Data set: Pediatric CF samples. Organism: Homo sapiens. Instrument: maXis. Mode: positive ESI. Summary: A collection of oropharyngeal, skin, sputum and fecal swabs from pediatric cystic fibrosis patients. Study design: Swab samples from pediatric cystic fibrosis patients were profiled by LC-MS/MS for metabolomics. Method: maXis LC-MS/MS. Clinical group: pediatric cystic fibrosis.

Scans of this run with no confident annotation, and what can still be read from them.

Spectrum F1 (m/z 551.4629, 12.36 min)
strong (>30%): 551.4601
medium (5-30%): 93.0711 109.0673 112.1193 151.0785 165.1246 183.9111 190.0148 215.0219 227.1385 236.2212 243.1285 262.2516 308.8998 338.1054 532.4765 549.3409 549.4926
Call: Composition C32H64NaO5+; not identified further. Another ion of the same compound would help confirm this.

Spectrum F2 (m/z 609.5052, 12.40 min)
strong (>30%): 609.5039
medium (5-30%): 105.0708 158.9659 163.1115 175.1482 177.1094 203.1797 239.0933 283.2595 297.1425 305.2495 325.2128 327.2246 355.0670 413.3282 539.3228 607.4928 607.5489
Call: Ion formula probably C37H69O6+. This scan alone may not settle the call.

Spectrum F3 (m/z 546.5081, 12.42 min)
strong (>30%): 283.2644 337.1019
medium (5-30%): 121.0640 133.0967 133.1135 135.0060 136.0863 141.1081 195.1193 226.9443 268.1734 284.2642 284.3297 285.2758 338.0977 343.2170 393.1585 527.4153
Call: Composition C32H68NO5+; not identified further. This scan alone may not settle the call.

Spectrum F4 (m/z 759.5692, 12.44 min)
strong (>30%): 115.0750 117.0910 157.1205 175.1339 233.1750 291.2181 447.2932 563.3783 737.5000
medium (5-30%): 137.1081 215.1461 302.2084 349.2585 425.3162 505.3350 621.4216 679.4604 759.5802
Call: Ion formula probably C44H80NaO8+. Another ion of the same compound would help confirm this. Some main peaks are unassigned, so the spectrum may be mixed.

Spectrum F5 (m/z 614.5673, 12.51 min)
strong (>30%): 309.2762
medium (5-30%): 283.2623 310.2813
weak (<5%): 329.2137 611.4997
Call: Ion formula probably C37H76NO5+. This scan alone may not settle the call.

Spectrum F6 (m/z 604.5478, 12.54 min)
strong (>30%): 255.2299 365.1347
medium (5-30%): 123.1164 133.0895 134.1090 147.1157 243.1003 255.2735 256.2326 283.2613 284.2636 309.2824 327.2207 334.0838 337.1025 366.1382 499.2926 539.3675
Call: Low-mass fragments fit 147.1157 C11H15+, 123.1164 C9H15+. No formula scored well. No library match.

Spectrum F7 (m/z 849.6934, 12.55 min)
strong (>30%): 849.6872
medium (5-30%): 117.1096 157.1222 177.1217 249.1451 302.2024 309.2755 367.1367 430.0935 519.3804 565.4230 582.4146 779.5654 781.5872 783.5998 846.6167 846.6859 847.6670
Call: Low-mass fragments fit 157.1222 C9H17O2+. No formula scored well. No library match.

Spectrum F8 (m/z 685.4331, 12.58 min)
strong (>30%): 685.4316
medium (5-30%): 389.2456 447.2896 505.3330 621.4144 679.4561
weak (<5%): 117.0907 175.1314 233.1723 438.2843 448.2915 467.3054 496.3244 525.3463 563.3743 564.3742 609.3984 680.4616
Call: Composition C42H63NaO4P+; not identified further. Another ion of the same compound would help confirm this.
